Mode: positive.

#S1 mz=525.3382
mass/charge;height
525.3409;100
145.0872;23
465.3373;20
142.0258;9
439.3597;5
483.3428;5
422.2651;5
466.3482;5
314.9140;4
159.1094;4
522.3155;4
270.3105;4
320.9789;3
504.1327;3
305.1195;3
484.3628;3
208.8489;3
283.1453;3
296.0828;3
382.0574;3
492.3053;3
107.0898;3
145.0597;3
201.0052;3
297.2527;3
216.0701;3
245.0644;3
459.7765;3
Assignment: Tentative composition C27H50NaO8+. This ion alone may not settle the call. Retention 8.7 min.

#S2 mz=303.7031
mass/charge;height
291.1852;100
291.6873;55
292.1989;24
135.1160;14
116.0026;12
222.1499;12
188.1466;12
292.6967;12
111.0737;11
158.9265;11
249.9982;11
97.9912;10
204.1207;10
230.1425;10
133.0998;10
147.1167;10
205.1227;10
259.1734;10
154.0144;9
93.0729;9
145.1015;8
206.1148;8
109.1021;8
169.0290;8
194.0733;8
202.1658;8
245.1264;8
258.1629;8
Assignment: No confident formula. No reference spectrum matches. Retention 8.7 min.

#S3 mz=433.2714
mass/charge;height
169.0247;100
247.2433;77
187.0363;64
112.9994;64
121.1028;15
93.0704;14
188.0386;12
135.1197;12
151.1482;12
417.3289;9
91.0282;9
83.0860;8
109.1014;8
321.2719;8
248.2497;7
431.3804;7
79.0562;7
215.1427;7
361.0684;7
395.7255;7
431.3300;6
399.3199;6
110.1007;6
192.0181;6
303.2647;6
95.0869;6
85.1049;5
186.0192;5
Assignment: Tentative composition C22H42O6P+. Confidence 0.61. Retention 8.4 min.
Possible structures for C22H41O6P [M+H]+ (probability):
  14% CCCCCC=CCC=CCCCCCCC=COCC(O)COP(=O)(O)OC (in silico)
  4% CCCCCCCCC=CCCCCCCCC(=O)OCC1COP(=O)(OC)O1
  82% not listed
Peaks:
  83.0860 C6H11+
  93.0704 C7H9+
  109.1014 C8H13+
  112.9994 CH6O4P+
  151.1482 C11H19+
  169.0247 C4H10O5P+
  187.0363 C4H12O6P+
  215.1427 C15H19O+
  247.2433 C18H31+

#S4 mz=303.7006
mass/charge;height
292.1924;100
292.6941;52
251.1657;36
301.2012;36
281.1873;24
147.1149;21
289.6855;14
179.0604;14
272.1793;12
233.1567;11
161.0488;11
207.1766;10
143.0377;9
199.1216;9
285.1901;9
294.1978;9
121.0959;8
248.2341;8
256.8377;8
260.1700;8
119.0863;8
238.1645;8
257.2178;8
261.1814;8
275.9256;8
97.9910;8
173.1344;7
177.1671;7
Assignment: No confident formula. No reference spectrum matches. Retention 8.2 min.

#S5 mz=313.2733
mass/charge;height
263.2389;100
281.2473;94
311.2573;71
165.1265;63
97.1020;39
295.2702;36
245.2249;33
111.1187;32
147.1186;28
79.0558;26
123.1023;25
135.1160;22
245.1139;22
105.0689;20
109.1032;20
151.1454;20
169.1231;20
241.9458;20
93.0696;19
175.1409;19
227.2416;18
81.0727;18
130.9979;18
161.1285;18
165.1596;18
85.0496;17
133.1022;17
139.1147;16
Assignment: Mass differences fit CH4O to 281.2473. By mass alone: 169.1231 C10H17O2+, 97.1020 C7H13+, 93.0696 C7H9+. No confident formula. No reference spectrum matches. Retention 8.8 min.

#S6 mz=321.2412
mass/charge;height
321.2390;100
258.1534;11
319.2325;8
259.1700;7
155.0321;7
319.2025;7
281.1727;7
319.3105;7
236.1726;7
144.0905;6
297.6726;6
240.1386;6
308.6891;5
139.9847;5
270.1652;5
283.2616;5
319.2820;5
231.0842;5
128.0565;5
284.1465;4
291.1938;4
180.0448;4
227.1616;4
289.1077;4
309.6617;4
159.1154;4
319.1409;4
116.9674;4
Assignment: Tentative composition C18H34NaO3+. This scan alone may not settle the call. Retention 8.4 min.

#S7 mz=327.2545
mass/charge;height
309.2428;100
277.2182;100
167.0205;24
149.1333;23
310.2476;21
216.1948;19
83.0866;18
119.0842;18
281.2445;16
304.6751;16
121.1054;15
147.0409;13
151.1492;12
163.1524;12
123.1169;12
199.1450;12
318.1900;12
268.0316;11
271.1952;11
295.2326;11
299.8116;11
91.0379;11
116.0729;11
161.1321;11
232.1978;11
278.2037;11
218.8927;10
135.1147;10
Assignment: Tentative composition C19H35O4+. Retention 8.4 min.

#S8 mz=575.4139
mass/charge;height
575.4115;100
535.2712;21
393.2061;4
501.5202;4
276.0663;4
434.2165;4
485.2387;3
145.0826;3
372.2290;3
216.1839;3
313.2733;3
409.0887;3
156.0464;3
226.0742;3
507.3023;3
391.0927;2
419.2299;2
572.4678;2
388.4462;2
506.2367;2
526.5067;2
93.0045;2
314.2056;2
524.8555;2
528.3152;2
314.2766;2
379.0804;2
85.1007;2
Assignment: By mass alone: 85.1007 C6H13+. No confident formula. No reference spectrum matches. Retention 8.8 min.

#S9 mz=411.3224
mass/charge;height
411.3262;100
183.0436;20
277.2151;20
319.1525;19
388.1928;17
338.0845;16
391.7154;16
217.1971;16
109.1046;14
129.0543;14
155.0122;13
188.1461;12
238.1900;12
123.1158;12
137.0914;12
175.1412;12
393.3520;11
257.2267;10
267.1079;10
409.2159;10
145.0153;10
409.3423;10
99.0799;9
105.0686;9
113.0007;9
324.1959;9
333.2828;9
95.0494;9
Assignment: Tentative composition C28H43O2+. This scan alone may not settle the call. Retention 8.7 min.

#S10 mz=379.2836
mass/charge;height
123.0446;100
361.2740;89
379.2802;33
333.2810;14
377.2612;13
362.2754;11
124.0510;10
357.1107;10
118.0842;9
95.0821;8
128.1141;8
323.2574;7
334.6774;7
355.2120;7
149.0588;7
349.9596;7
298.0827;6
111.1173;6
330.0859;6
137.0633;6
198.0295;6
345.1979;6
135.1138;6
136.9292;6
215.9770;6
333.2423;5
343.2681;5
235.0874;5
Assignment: C23H39O4+; most likely C23H38O4 as [M+H]+. No structure assigned. This scan alone may not settle the call. Confidence 0.75. Retention 8.1 min.
Peaks:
  111.1173 C8H15+
  123.0446 C7H7O2+
  149.0588 C9H9O2+
  323.2574 C20H35O3+ (C3H4O lost)
  333.2423 C21H33O3+ (C2H6O lost)
  361.2740 C23H37O3+ (H2O lost)
  379.2802 C23H39O4+ precursor

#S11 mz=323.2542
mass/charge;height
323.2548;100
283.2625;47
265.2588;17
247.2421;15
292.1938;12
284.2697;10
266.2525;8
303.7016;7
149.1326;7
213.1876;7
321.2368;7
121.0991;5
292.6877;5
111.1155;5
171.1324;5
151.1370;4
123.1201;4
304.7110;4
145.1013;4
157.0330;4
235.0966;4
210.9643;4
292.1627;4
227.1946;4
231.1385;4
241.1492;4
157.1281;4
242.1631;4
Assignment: Tentative composition C18H36NaO3+. This scan alone may not settle the call. Confidence 0.82. Retention 8.2 min.
Peaks:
  111.1155 C8H15+
  149.1326 C11H17+
  247.2421 C18H31+ (H5NaO3 lost)
  283.2625 C18H35O2+ (HNaO lost)
  323.2548 C18H36NaO3+ precursor

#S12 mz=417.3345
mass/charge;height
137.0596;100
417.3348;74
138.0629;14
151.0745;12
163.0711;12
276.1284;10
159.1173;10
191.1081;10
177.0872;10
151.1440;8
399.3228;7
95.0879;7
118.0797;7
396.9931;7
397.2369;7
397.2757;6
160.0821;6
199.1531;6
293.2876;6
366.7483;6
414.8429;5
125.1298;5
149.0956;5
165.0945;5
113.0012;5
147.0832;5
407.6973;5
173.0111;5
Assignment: Tentative composition C27H45O3+. Confidence 0.86. Retention 8.6 min.
Peaks:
  137.0596 C8H9O2+
  149.0956 C10H13O+
  151.0745 C9H11O2+
  159.1173 C12H15+
  399.3228 C27H43O2+ (H2O lost)
  417.3348 C27H45O3+ precursor

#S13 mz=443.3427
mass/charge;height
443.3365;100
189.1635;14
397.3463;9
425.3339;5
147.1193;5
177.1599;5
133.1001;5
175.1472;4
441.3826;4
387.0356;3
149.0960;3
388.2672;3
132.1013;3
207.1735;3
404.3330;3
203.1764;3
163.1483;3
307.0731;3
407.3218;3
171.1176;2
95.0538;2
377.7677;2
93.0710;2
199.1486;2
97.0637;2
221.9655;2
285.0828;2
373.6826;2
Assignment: Mass differences fit H2O to 425.3339, 2 H2O to 407.3218. By mass alone: 171.1176 C13H15+, 163.1483 C12H19+, 93.0710 C7H9+. No confident formula. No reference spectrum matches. Retention 8.8 min.

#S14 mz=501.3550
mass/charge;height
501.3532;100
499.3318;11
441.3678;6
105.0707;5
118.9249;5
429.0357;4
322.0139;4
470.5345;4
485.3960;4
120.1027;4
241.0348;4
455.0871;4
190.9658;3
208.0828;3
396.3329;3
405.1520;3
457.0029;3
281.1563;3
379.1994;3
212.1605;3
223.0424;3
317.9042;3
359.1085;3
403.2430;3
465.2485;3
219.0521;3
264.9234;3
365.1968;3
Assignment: By mass alone: 120.1027 C5H14NO2+, 105.0707 C8H9+. No confident formula. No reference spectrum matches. Retention 8.4 min.

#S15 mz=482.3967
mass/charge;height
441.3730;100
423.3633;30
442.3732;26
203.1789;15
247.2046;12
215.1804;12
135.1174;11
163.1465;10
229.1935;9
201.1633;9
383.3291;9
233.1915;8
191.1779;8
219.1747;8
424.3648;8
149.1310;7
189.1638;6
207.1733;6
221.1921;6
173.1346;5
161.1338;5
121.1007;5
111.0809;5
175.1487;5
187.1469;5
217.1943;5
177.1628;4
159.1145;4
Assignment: Tentative composition C32H52NO2+. This ion alone may not settle the call. Confidence 0.70. Retention 8.3 min.
Peaks:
  111.0809 C7H11O+
  121.1007 C9H13+
  135.1174 C10H15+
  149.1310 C11H17+
  163.1465 C12H19+
  175.1487 C13H19+
  177.1628 C13H21+
  187.1469 C14H19+
  189.1638 C14H21+
  191.1779 C14H23+
  201.1633 C15H21+
  203.1789 C15H23+
  207.1733 C14H23O+
  215.1804 C16H23+
  217.1943 C16H25+
  219.1747 C15H23O+
  229.1935 C17H25+
  247.2046 C17H27O+
  383.3291 C27H43O+ (C5H9NO lost)
  423.3633 C30H47O+ (C2H5NO lost)
  441.3730 C30H49O2+ (C2H3N lost)

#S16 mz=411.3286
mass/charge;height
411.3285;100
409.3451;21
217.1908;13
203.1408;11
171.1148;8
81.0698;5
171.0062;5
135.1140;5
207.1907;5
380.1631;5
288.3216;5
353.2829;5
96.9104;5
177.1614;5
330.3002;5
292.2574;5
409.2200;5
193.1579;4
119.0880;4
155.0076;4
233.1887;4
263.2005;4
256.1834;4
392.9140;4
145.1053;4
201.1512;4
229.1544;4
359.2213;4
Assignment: Tentative composition C28H43O2+. This scan alone may not settle the call. Retention 8.7 min.

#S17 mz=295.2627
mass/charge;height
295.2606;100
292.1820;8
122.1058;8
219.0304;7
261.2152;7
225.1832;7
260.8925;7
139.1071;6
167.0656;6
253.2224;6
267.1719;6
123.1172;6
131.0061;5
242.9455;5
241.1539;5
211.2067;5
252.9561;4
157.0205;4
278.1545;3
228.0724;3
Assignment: Tentative composition C19H35O2+. This scan alone may not settle the call. Retention 8.4 min.

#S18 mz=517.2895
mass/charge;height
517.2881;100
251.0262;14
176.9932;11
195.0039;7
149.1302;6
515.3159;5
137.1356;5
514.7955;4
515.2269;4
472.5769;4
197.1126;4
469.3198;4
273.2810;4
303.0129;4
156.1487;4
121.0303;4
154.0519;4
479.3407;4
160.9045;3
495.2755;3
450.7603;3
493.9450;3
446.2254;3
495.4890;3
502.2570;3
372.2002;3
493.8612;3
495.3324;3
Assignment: Tentative composition C24H47NaO8P+. Retention 8.1 min.

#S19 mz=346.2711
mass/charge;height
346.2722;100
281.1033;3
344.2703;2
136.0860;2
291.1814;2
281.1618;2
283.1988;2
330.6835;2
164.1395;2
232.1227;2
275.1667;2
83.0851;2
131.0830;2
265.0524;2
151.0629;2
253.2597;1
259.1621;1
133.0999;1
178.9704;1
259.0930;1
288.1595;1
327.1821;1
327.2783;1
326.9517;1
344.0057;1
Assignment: Ion formula C20H37NNaO2+; adduct and structure open. This ion alone may not settle the call. Retention 8.2 min.

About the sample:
Species: Mus musculus
Mass spectrometer: maXis
Study design: Untargeted metabolomics of mouse tissues (feces, cecum, small and fetal intestine, placenta, brain) in a murine model of autism. Dams were given Streptococcus or saline, and PIC or saline control treatments, and offspring and maternal samples were profiled.
Run details: material: cecum
Study: CalTech murine model autism study
Repository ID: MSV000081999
